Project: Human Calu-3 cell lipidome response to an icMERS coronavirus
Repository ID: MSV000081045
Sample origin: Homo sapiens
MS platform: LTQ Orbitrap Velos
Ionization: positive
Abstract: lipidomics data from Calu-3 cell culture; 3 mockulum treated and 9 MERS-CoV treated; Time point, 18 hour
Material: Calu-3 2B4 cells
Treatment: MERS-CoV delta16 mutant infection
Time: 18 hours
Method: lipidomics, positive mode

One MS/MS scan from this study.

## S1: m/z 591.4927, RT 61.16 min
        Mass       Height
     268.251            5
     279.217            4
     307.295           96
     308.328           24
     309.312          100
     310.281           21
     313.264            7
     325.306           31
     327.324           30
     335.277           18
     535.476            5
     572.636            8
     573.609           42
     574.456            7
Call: Ion formula C35H68NaO5+; adduct and structure open. A better scan would help confirm this.
